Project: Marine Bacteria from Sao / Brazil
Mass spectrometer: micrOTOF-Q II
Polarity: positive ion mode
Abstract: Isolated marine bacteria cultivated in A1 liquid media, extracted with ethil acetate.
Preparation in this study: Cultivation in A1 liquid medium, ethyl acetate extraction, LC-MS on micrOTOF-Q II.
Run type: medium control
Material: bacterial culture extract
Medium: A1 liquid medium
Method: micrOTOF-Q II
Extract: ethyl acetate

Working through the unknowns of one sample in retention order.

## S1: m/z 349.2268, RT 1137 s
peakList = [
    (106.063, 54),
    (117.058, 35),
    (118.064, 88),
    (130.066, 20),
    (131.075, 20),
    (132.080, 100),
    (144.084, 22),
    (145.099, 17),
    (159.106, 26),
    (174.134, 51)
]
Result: By mass alone: 132.080 C9H10N+. Formula: undetermined. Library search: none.

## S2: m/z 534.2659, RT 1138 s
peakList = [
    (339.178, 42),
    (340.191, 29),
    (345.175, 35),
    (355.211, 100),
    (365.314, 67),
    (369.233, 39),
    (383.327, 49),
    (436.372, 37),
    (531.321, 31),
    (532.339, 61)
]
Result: Formula: undetermined. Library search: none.

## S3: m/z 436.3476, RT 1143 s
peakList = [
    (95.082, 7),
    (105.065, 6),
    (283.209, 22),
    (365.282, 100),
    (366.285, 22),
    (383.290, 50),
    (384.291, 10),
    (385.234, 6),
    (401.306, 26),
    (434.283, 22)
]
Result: Precursor loses H2O + NH3 to 401.306. Ranked ion formulas (unconfirmed): C26H46NO4+ 0.10. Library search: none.

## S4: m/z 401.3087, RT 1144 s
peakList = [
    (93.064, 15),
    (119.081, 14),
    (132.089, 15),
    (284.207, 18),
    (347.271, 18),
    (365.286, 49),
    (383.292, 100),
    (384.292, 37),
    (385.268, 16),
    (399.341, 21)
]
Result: Ion formula probably C26H41O3+.

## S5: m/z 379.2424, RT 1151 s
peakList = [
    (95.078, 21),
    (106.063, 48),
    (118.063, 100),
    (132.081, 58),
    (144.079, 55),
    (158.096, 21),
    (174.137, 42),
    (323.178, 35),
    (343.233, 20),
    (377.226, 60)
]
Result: Precursor loses C4H8 to 323.178. By mass alone: 158.096 C11H12N+, 132.081 C9H10N+. Formula: undetermined. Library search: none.

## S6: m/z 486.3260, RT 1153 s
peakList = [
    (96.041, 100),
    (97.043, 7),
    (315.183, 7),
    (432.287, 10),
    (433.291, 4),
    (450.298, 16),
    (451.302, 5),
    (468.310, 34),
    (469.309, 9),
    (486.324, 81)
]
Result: Precursor loses H2O to 468.310, 2 H2O to 450.298, 3 H2O to 432.287. Formula: undetermined. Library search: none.

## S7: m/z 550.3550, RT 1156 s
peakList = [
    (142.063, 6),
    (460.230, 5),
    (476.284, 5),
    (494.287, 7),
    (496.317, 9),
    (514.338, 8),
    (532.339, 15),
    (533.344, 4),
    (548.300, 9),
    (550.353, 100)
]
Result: Precursor loses H2O to 532.339, 3 H2O to 496.317, C4H8 to 494.287. Formula: undetermined. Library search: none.

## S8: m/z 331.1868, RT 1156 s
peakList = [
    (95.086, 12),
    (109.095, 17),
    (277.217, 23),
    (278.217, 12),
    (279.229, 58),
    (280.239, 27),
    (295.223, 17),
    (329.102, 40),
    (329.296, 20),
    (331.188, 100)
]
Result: By mass alone: 95.086 C7H11+. Formula: undetermined. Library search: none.

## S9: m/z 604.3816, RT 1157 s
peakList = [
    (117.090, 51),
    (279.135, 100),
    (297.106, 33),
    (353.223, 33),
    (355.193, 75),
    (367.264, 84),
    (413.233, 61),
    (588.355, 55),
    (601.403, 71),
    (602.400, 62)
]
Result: Ranked ion formulas (unconfirmed): C33H54N3O5S+ 0.09. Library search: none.

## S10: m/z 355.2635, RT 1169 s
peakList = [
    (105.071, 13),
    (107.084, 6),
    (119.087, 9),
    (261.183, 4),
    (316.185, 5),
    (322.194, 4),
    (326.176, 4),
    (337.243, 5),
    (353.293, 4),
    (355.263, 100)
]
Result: Composition C24H35O2+; not identified further. Possibly formed in the source.

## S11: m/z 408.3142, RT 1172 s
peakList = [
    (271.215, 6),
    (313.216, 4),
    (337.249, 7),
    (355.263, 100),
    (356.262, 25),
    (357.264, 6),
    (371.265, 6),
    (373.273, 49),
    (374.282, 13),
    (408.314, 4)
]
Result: Likely formula C24H38O4 ([M+NH4]+, ion C24H42NO4+). Likely class: Steroids and steroid derivatives. (p = 0.95).
Annotated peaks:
m/z 373.273 C24H37O3+ (loss of H2O + NH3)
m/z 355.263 C24H35O2+ (loss of 2 H2O + NH3)
m/z 337.249 C24H33O+ (loss of H9NO3)
m/z 313.216 C21H29O2+ (loss of C3H13NO2)
Structure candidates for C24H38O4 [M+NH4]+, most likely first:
3a,7k-chenodeoxy-cholic-acid, CC(CCC(=O)O)C1CCC2C3C(=O)CC4CC(O)CCC4(C)C3CCC12C 0.30
12alpha-hydroxy-3-oxo-5beta-cholan-24-oate, CC(CCC(=O)O)C1CCC2C3CCC4CC(=O)CCC4(C)C3CC(O)C12C 0.17
CC(CCC(=O)O)C1CCC2C3CC(=O)C4CC(O)CCC4(C)C3CCC12C 0.05
none of these 0.48

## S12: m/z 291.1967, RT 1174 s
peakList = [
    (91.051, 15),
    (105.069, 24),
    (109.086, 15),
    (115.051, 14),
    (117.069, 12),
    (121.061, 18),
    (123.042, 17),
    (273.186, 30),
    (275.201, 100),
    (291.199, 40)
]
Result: Ion formula probably C18H27O3+.

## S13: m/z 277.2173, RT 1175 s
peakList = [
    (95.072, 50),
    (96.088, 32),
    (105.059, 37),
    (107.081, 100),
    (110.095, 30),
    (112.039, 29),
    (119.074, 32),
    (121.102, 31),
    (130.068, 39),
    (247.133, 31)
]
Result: By mass alone: 121.102 C9H13+. Formula: undetermined. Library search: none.

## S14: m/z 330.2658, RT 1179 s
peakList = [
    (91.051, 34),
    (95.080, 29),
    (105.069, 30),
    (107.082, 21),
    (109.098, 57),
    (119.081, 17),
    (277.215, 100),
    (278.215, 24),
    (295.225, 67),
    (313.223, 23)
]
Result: Ion formula probably C18H36NO4+.

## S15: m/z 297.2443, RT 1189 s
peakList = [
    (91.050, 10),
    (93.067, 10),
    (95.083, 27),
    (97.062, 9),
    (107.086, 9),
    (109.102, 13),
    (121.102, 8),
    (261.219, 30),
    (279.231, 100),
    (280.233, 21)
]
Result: Precursor loses H2O to 279.231, 2 H2O to 261.219. Ranked ion formulas (unconfirmed): C18H33O3+ 0.94. The first would be C18H32O3 as [M+H]+. Assuming C18H33O3+: peaks explained: 279.231 C18H31O2+, 261.219 C18H29O+, 109.102 C8H13+, 107.086 C8H11+. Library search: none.
